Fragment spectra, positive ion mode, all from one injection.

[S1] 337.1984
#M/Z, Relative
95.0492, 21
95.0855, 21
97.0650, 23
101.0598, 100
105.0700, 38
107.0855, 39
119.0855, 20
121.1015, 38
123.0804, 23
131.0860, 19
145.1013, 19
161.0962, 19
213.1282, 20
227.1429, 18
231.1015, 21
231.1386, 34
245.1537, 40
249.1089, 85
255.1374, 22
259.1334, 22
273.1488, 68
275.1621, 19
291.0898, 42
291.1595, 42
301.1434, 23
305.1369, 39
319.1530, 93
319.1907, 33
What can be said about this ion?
Fragments with one fitting formula: 123.0804 C8H11O+, 121.1015 C9H13+, 107.0855 C8H11+, 105.0700 C8H9+, 101.0598 C5H9O2+, 97.0650 C6H9O+, 95.0855 C7H11+, 95.0492 C6H7O+. Retention 373 s.

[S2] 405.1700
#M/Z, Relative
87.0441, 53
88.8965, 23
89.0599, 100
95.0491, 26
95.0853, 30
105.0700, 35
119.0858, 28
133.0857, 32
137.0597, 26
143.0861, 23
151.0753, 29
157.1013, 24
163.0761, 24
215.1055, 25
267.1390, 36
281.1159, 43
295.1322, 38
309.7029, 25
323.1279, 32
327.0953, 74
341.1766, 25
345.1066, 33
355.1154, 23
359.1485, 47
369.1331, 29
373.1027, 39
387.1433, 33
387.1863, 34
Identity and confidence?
Fragments with one fitting formula: 157.1013 C12H13+, 143.0861 C11H11+, 119.0858 C9H11+, 105.0700 C8H9+, 95.0853 C7H11+, 95.0491 C6H7O+, 89.0599 C4H9O2+, 87.0441 C4H7O2+. Possible markers: 89.0599 (polyethylene glycol unit). Retention 303 s.

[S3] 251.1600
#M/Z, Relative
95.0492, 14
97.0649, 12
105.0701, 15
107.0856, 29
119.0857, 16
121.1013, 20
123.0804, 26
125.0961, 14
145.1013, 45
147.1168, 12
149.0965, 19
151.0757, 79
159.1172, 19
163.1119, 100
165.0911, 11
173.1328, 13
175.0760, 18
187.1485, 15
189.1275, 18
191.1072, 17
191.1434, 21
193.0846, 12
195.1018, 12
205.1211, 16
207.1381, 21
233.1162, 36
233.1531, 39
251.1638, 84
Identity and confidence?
Fragments with one fitting formula: 159.1172 C12H15+, 125.0961 C8H13O+, 97.0649 C6H9O+. Retention 422 s.

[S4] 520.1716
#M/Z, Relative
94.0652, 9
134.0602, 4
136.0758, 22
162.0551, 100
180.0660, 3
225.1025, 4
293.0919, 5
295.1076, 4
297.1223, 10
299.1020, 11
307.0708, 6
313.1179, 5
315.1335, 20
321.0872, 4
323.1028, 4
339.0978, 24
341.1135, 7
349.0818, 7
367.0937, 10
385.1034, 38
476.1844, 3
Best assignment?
Fragments with one fitting formula: 136.0758 C8H10NO+, 94.0652 C6H8N+. Possible markers: 136.0758 (tyrosine immonium). Formula candidates: C27H26N3O8+ (score 0.17, explains 100%). Retention 409 s.

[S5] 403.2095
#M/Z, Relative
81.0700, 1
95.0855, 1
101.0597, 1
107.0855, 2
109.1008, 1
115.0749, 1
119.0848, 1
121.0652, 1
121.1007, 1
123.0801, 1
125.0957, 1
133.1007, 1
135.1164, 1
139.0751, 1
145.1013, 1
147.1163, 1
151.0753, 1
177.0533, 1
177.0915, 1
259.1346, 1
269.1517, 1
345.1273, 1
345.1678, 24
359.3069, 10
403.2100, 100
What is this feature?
Main product ions: 345.1678 C18H26NaO5+, 151.0753 C9H11O2+, 121.1007 C9H13+, 115.0749 C6H11O2+, 107.0855 C8H11+, 101.0597 C5H9O2+. Ion formula probably C21H32NaO6+. Estimated probability 0.83. Retention 425 s.

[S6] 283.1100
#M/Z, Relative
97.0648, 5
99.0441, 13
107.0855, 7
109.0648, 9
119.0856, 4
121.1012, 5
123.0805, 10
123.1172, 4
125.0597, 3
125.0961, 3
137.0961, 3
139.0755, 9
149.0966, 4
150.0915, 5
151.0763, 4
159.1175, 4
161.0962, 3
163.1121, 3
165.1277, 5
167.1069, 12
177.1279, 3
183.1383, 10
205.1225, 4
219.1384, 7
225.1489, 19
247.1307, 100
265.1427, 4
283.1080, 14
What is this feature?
Fragments with one fitting formula: 123.0805 C8H11O+, 109.0648 C7H9O+, 107.0855 C8H11+, 99.0441 C5H7O2+, 97.0648 C6H9O+. Retention 429 s.

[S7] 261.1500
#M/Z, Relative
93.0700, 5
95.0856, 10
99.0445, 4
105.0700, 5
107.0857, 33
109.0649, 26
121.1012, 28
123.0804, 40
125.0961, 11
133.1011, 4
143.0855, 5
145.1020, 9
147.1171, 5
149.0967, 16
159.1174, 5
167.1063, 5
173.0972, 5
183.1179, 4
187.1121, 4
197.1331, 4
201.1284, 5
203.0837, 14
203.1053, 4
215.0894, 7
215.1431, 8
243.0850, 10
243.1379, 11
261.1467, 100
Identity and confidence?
Neutral losses: C2H4O2 to 201.1284, CH2O2 + H2O to 197.1331. Fragments with one fitting formula: 149.0967 C10H13O+, 145.1020 C11H13+, 125.0961 C8H13O+, 123.0804 C8H11O+, 121.1012 C9H13+, 109.0649 C7H9O+, 107.0857 C8H11+, 95.0856 C7H11+. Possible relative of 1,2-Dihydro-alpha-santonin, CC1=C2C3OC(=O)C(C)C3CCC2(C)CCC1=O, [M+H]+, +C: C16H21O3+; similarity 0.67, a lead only. Retention 365 s.

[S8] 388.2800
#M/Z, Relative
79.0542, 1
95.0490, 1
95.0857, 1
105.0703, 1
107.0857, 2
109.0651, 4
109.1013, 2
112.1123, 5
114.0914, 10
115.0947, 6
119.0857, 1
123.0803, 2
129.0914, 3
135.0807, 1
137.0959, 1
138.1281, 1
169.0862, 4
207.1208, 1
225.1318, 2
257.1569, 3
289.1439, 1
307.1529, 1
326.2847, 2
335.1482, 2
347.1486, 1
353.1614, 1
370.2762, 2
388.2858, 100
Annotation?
Fragments with one fitting formula: 129.0914 C7H13O2+, 119.0857 C9H11+, 114.0914 C6H12NO+, 112.1123 C7H14N+, 109.1013 C8H13+, 109.0651 C7H9O+, 107.0857 C8H11+, 95.0857 C7H11+. Retention 326 s.

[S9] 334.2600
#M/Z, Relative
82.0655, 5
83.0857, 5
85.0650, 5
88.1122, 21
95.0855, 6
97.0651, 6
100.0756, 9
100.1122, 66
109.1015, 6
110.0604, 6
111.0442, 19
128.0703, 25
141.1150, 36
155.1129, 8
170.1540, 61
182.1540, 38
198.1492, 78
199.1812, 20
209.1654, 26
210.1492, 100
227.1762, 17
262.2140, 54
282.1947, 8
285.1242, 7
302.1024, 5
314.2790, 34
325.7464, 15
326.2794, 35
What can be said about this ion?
Fragments with one fitting formula: 111.0442 C6H7O2+, 110.0604 C6H8NO+, 109.1015 C8H13+, 100.1122 C6H14N+, 100.0756 C5H10NO+, 97.0651 C6H9O+, 95.0855 C7H11+, 88.1122 C5H14N+. Retention 376 s.

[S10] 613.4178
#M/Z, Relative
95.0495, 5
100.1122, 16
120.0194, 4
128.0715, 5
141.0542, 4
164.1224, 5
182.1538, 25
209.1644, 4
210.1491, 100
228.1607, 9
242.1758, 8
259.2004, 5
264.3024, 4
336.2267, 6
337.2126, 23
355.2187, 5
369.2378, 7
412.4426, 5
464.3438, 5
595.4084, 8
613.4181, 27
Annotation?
Ion C31H57N4O8+, likely [M+H]+ of C31H56N4O8; structure open. Estimated probability 0.88. Retention 357 s.

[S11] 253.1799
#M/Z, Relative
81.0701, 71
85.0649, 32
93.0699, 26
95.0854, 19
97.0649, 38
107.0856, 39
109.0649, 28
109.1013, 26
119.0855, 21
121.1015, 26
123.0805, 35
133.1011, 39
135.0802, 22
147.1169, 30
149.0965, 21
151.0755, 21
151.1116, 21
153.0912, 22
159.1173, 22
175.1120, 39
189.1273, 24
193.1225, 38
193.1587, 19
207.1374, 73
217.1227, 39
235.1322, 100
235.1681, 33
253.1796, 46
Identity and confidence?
Neutral losses: C2H6O to 207.1374, C2H4O2 to 193.1587. Ion C15H25O3+, likely [M+H]+ of C15H24O3; structure open. Estimated probability 0.79. Retention 358 s.

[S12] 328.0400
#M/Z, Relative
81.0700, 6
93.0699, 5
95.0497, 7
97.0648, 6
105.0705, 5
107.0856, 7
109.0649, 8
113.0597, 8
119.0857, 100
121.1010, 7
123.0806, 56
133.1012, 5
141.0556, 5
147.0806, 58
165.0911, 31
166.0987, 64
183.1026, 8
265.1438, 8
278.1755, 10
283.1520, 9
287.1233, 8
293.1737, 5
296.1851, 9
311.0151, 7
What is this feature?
Fragments with one fitting formula: 123.0806 C8H11O+, 121.1010 C9H13+, 119.0857 C9H11+, 113.0597 C6H9O2+, 109.0649 C7H9O+, 107.0856 C8H11+, 97.0648 C6H9O+, 95.0497 C6H7O+. Formula candidates: C14H15ClNO4S+ (score 0.28, explains 78%). Retention 415 s.

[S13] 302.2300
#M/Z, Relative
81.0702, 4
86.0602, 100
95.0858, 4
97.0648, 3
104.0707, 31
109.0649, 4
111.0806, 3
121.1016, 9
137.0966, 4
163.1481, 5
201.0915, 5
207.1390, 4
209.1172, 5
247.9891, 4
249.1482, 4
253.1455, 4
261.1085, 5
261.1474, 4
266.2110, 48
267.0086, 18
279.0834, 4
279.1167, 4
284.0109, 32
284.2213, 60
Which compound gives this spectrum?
Fragments with one fitting formula: 86.0602 C4H8NO+. Retention 422 s.

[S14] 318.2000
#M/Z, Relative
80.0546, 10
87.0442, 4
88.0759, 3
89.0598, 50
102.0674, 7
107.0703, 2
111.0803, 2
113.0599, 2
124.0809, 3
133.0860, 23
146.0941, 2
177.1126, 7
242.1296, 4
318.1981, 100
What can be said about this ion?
Fragments with one fitting formula: 133.0860 C6H13O3+, 89.0598 C4H9O2+, 88.0759 C4H10NO+, 87.0442 C4H7O2+. Possible markers: 133.0860 (polyethylene glycol unit), 89.0598 (polyethylene glycol unit). Retention 283 s.

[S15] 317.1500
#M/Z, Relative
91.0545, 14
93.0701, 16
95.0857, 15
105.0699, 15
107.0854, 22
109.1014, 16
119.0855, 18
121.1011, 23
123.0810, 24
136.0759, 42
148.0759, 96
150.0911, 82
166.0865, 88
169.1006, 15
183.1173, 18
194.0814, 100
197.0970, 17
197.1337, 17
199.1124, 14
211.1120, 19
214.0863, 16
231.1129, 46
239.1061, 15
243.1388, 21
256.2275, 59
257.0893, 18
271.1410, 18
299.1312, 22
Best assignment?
Peaks explained: 194.0814 C10H12NO3+, 166.0865 C9H12NO2+, 150.0911 C9H12NO+, 148.0759 C9H10NO+. Ion formula probably C17H21N2O4+. Estimated probability 0.65. Retention 352 s.

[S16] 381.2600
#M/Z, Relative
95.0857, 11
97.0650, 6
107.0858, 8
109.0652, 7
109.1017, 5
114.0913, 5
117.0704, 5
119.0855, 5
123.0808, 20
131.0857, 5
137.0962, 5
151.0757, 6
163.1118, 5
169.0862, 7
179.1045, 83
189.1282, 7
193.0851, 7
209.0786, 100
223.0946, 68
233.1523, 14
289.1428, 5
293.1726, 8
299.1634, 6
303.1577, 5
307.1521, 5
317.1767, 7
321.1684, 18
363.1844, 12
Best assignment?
Fragments with one fitting formula: 137.0962 C9H13O+, 131.0857 C10H11+, 123.0808 C8H11O+, 109.1017 C8H13+, 109.0652 C7H9O+, 107.0858 C8H11+, 97.0650 C6H9O+, 95.0857 C7H11+. Retention 408 s.

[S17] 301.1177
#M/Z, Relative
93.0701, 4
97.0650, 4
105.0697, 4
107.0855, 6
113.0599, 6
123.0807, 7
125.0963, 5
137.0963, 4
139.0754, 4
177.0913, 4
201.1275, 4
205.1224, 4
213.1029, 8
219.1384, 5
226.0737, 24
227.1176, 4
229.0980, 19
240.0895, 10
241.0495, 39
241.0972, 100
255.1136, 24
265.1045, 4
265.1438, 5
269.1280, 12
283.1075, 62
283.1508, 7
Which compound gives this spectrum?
Neutral losses: H2O to 283.1075, C2H4O2 to 241.0972. Assigned ions: 283.1075 C16H15N2O3+, 255.1136 C15H15N2O2+, 241.0972 C14H13N2O2+, 241.0495 C14H9O4+. Ion C16H17N2O4+, likely [M+H]+ of C16H16N2O4; structure open. Estimated probability 0.84. Retention 349 s.
Ranked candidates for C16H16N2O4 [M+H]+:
0.10 COc1cccc2c1[nH]c1c(CCC(=O)O)ncc(OC)c12 (in silico)
0.06 C=CC1=C(C)C(=CC2=NC(=O)C(CCC(=O)O)=C2C)NC1=O
0.84 something else

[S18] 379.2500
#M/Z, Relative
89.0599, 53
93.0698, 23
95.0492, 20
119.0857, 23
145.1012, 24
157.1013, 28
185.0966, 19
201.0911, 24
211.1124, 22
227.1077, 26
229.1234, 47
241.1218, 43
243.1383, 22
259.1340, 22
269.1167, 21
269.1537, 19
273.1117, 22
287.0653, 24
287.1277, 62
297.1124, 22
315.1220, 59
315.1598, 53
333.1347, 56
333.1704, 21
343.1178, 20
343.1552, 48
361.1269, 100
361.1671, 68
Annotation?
Fragments with one fitting formula: 157.1013 C12H13+, 145.1012 C11H13+, 119.0857 C9H11+, 95.0492 C6H7O+, 93.0698 C7H9+, 89.0599 C4H9O2+. Possible markers: 89.0599 (polyethylene glycol unit). Retention 300 s.

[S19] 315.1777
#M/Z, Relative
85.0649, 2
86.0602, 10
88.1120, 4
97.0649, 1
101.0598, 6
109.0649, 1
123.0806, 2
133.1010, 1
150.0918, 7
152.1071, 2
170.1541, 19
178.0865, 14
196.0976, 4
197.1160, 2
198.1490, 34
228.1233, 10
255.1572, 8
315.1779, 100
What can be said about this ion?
Neutral losses: C2H4O2 to 255.1572. Composition C14H28NaO6+; not identified further. Another ion of the same compound would help confirm this. Retention 374 s.

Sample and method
Organism: Pseudo-nitzschia hasleana
Acquired on: Q-Exactive
Study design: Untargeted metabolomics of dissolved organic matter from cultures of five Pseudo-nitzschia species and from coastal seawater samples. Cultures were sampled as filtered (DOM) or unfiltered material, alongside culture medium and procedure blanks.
Extract: filtered (DOM)
Material: culture dissolved organic matter
Dataset: Pseudonitzschia Metabolomes
